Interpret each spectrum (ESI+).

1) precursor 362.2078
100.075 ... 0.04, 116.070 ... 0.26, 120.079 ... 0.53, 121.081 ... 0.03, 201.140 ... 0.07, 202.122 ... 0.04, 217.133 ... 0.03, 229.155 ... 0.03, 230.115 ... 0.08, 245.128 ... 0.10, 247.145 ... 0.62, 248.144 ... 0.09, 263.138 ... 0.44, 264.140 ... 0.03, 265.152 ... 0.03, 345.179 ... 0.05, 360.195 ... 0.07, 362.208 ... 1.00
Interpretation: Composition C19H28N3O4+; not identified further. This scan alone may not settle the call. Retention time: 2.6 min.

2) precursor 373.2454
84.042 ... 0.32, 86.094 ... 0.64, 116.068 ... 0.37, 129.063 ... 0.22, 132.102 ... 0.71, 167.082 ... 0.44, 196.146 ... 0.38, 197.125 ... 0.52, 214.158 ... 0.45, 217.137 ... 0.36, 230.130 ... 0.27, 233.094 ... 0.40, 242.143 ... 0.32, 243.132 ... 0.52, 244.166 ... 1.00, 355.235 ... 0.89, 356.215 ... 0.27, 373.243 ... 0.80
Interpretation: Best ion formula, uncertain: C17H33N4O5+. This scan alone may not settle the call. Retention time: 2.6 min.

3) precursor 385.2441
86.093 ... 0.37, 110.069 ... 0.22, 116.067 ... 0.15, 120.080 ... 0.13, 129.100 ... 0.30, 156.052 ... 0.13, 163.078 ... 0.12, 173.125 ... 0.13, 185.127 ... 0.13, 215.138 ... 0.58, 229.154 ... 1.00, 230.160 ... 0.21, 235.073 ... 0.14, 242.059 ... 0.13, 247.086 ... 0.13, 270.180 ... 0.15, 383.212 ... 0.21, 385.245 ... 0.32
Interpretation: Best ion formula, uncertain: C18H33N4O5+. Retention time: 2.6 min.

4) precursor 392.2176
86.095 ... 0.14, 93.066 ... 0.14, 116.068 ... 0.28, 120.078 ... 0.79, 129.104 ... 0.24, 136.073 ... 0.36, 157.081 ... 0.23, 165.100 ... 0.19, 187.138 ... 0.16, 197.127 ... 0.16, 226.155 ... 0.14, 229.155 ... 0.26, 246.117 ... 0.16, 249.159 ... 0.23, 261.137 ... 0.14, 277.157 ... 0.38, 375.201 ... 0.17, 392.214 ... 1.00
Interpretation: Composition C20H30N3O5+; not identified further. This scan alone may not settle the call. Retention time: 2.6 min.

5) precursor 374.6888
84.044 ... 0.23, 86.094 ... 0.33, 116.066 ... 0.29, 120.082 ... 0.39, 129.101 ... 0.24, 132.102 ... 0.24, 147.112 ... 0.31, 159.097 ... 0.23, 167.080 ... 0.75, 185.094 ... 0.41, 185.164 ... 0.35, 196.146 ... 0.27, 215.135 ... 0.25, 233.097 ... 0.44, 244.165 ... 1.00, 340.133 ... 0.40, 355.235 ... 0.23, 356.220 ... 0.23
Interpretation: Low-mass fragments fit 147.112 C6H15N2O2+, 84.044 C4H6NO+. Often a marker: 84.044 (glutamate or glutamine fragment); isomers are possible. Formula: undetermined. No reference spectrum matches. Retention time: 2.6 min.

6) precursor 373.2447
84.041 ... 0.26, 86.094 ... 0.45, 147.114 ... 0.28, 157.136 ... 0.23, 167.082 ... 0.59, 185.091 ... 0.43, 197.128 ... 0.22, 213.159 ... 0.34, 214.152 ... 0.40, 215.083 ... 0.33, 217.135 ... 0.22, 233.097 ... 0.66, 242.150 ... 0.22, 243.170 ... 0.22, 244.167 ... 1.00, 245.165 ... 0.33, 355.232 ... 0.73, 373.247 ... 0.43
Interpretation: Best ion formula, uncertain: C17H33N4O5+. This scan alone may not settle the call. Retention time: 2.6 min.

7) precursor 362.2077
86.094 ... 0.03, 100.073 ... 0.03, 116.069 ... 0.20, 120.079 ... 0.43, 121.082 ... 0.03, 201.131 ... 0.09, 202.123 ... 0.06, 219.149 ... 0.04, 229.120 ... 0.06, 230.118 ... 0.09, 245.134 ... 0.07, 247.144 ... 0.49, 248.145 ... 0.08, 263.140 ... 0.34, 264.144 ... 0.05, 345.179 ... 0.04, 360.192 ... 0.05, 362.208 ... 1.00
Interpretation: Likely formula C19H27N3O4 ([M+H]+, ion C19H28N3O4+). This scan alone may not settle the call. Estimated probability 0.92. Retention time: 2.7 min.
Fragment ions: 116.069: C5H10NO2+; 120.079: C8H10N+; 219.149: C13H19N2O+; 247.144: C14H19N2O2+; 263.140: C17H17N3+•; 345.179: C19H25N2O4+; 362.208: precursor

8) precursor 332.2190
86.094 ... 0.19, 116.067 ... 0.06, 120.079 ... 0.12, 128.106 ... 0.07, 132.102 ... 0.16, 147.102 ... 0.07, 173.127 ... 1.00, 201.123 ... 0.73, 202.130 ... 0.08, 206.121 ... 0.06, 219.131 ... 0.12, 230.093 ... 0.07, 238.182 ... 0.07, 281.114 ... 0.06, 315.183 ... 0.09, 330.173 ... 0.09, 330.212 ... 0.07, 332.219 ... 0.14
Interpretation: Likely formula C15H29N3O5 ([M+H]+, ion C15H30N3O5+). This scan alone may not settle the call. Estimated probability 0.91. Retention time: 2.7 min.
Fragment ions: 128.106: C7H14NO+; 132.102: C6H14NO2+; 147.102: C7H15O3+; 173.127: C8H17N2O2+; 201.123: C9H17N2O3+; 332.219: precursor

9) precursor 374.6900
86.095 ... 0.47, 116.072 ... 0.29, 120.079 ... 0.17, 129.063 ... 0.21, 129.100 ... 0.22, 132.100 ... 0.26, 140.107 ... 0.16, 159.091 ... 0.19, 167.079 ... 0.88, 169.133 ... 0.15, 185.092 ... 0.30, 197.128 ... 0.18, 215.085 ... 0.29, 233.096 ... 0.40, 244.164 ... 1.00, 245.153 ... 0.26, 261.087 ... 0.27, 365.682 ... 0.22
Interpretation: Low-mass fragments fit 169.133 C9H17N2O+, 159.091 C10H11N2+, 140.107 C8H14NO+, 120.079 C8H10N+. Often a marker: 159.091 (tryptophan immonium), 120.079 (phenylalanine immonium); isomers are possible. Formula: undetermined. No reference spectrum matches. Retention time: 2.7 min.

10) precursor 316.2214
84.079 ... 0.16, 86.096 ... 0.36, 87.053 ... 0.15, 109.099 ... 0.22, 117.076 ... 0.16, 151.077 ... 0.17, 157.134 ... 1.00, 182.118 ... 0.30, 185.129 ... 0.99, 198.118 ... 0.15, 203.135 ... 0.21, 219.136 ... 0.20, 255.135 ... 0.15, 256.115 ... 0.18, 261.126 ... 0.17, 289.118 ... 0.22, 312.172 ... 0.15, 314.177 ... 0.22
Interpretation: Low-mass fragments fit 157.134 C8H17N2O+, 86.096 C5H12N+. Often a marker: 86.096 (leucine or isoleucine immonium); isomers are possible. Formula: undetermined. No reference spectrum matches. Retention time: 2.7 min.

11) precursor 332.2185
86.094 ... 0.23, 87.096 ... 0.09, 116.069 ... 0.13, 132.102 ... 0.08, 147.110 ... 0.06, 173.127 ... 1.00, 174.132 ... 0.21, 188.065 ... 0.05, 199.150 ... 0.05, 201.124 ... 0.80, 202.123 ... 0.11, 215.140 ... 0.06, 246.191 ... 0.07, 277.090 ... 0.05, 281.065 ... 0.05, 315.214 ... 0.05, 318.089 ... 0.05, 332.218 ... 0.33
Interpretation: Composition C15H30N3O5+; not identified further. This scan alone may not settle the call. Retention time: 2.7 min.

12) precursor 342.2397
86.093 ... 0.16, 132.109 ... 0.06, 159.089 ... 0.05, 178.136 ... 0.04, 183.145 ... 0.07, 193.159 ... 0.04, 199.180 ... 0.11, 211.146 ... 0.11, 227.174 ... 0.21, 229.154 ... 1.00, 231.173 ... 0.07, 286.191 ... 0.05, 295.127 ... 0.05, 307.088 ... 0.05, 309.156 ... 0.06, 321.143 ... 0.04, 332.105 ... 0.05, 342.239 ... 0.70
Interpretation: Tentatively diprotin A, CCC(C)C(N)C(=O)N1CCCC1C(=O)NC(C(=O)O)C(C)CC or a related isomer (C17H31N3O4, [M+H]+). Likely class: Carboxylic acids and derivatives. Estimated probability 0.58. Retention time: 2.7 min.
Candidates for C17H31N3O4 [M+H]+, with the chance of each: 0.22 diprotin A, CCC(C)C(N)C(=O)N1CCCC1C(=O)NC(C(=O)O)C(C)CC; 0.03 Leu-Pro-Ile, CCC(C)C(NC(=O)C1CCCN1C(=O)C(N)CC(C)C)C(=O)O; 0.75 none of these
Fragment ions: 193.159: C13H21O+; 199.180: C11H23N2O+; 211.146: C16H19+; 227.174: C12H23N2O2+; 229.154: C11H21N2O3+; 231.173: C16H23O+; 342.239: precursor

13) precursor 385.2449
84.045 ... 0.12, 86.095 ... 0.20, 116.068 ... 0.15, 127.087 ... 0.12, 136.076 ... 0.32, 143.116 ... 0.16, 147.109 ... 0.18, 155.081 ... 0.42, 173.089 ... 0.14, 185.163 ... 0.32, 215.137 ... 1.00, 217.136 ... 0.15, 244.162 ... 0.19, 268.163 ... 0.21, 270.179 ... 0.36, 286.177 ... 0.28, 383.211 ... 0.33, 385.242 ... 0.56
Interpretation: Best ion formula, uncertain: C18H33N4O5+. This scan alone may not settle the call. Estimated probability 0.79. Retention time: 2.7 min.
Fragment ions: 127.087: C6H11N2O+; 136.076: C8H10NO+; 143.116: C7H15N2O+; 155.081: C7H11N2O2+; 185.163: C10H21N2O+; 215.137: C10H19N2O3+; 268.163: C13H22N3O3+; 270.179: C13H24N3O3+; 385.242: precursor

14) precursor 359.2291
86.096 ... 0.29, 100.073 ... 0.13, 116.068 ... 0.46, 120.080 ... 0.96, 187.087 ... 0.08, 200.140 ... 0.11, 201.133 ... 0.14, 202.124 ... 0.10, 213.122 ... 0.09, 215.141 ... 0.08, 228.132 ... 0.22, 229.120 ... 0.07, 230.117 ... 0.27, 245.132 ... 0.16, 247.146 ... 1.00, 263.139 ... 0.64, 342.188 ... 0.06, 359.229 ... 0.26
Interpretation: Best ion formula, uncertain: C16H31N4O5+. Estimated probability 0.59. Retention time: 2.7 min.
Fragment ions: 86.096: C5H12N+; 120.080: C8H10N+; 201.133: C8H17N4O2+; 213.122: C10H17N2O3+; 230.117: C14H16NO2+; 263.139: C14H19N2O3+; 359.229: precursor

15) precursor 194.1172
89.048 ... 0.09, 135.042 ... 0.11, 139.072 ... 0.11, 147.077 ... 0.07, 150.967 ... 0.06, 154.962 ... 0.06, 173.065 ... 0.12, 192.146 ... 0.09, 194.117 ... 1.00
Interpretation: Best ion formula, uncertain: C11H16NO2+. Retention time: 2.7 min.

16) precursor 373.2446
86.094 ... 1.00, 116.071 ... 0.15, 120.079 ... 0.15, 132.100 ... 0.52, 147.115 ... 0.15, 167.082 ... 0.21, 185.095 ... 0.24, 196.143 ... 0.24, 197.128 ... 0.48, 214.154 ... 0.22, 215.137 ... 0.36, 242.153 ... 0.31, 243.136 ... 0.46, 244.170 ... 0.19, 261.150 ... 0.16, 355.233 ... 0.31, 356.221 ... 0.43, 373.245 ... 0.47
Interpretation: Likely formula C17H32N4O5 ([M+H]+, ion C17H33N4O5+). Estimated probability 0.90. Retention time: 2.7 min.
Fragment ions: 116.071: C5H10NO2+; 120.079: C8H10N+; 147.115: C11H15+; 185.095: C13H13O+; 196.143: C10H18N3O+; 197.128: C10H17N2O2+; 214.154: C10H20N3O2+; 242.153: C16H20NO+; 244.170: C16H22NO+; 355.233: C17H31N4O4+; 373.245: precursor

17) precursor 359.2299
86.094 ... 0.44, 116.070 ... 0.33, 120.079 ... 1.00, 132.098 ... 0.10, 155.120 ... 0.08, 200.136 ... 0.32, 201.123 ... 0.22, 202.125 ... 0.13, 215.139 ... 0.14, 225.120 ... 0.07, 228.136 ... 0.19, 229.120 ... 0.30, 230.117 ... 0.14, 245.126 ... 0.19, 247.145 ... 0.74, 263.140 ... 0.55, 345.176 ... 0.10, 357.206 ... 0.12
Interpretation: Composition C16H31N4O5+; not identified further. This scan alone may not settle the call. Retention time: 2.7 min.

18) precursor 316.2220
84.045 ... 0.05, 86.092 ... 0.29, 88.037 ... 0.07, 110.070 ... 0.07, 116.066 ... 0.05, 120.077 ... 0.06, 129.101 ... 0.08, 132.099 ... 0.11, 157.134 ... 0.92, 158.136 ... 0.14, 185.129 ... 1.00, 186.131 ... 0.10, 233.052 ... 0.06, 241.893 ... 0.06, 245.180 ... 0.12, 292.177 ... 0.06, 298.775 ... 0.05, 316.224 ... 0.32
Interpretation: Best ion formula, uncertain: C15H30N3O4+. This scan alone may not settle the call. Retention time: 2.7 min.

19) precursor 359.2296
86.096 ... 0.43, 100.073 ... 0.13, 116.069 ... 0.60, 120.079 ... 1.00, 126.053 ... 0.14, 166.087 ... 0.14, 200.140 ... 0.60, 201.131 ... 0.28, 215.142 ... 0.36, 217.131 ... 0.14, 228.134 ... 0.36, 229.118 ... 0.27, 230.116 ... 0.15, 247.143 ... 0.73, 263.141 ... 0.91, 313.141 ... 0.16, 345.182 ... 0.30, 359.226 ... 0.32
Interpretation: Best ion formula, uncertain: C16H31N4O5+. Estimated probability 0.59. Retention time: 2.7 min.
Fragment ions: 86.096: C5H12N+; 120.079: C8H10N+; 126.053: C4H6N4O+•; 229.118: C10H17N2O4+; 230.116: C14H16NO2+; 247.143: C14H19N2O2+; 359.226: precursor

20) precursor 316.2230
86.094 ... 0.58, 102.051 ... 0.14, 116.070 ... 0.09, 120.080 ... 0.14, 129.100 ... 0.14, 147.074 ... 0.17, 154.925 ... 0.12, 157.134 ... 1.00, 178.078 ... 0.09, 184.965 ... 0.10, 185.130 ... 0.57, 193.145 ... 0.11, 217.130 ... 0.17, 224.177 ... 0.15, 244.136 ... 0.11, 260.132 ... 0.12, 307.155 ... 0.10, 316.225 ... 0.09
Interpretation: Best ion formula, uncertain: C15H30N3O4+. Retention time: 2.8 min.

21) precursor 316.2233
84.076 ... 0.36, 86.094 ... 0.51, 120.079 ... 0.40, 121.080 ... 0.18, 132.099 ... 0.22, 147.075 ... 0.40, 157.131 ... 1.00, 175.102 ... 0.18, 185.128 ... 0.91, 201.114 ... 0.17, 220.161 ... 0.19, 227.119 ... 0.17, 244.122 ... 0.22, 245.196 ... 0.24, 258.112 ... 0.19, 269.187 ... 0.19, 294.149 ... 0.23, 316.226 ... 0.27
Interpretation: Best ion formula, uncertain: C15H30N3O4+. This scan alone may not settle the call. Some main peaks are unassigned, so the spectrum may be mixed. Retention time: 2.8 min.

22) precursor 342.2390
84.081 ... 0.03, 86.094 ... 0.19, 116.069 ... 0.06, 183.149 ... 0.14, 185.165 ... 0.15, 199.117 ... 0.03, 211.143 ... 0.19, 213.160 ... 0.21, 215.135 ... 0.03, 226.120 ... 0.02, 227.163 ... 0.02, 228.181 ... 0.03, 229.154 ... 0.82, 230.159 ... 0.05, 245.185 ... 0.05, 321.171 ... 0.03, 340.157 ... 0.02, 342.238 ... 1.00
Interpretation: Tentatively diprotin A, CCC(C)C(N)C(=O)N1CCCC1C(=O)NC(C(=O)O)C(C)CC or a related isomer (C17H31N3O4, [M+H]+). Likely class: Carboxylic acids and derivatives. Estimated probability 0.59. Retention time: 2.8 min.
Candidates for C17H31N3O4 [M+H]+, with the chance of each: 0.15 diprotin A, CCC(C)C(N)C(=O)N1CCCC1C(=O)NC(C(=O)O)C(C)CC; 0.85 none of these
Fragment ions: 116.069: C5H10NO2+; 183.149: C10H19N2O+; 185.165: C10H21N2O+; 211.143: C11H19N2O2+; 213.160: C11H21N2O2+; 229.154: C11H21N2O3+; 245.185: C12H25N2O3+; 342.238: precursor

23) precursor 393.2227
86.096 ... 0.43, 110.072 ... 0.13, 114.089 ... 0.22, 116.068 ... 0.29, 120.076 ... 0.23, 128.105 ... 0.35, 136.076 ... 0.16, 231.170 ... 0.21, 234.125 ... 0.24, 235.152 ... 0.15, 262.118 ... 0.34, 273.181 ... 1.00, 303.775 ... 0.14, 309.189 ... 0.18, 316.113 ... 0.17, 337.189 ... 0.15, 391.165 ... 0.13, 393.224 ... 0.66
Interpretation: Mass differences fit C6H10O5 to 231.170. Low-mass fragments fit 86.096 C5H12N+. Often a marker: 86.096 (leucine or isoleucine immonium); isomers are possible. Formula: undetermined. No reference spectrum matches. Retention time: 2.8 min.

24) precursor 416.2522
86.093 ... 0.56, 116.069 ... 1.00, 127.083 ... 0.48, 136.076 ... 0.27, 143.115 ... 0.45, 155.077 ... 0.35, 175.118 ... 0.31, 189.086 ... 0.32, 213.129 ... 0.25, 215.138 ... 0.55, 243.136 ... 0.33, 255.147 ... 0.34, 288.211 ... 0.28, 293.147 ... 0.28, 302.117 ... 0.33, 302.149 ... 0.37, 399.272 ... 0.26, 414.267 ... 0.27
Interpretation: Formula: undetermined. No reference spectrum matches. Retention time: 2.8 min.

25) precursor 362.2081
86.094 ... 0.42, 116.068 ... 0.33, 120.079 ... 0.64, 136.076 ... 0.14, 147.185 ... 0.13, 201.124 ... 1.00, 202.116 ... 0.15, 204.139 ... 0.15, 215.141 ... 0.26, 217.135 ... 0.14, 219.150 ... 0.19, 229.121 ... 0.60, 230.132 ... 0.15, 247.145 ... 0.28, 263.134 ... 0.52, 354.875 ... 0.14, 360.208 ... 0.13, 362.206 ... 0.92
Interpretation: Best ion formula, uncertain: C19H28N3O4+. Retention time: 2.8 min.

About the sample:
Organism: Mus musculus
Instrument: maXis
Preparation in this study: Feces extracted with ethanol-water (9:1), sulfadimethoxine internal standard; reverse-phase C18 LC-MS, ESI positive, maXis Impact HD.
Strain: C57Bl/6
Material: feces
Treatment: high-fat diet
Extract: ethanol-water (9:1)
Time: 6 months
Antibiotics: none
Genotype: Iga knockout
Method: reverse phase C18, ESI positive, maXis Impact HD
Health: NASH, obesity, no IgA
Data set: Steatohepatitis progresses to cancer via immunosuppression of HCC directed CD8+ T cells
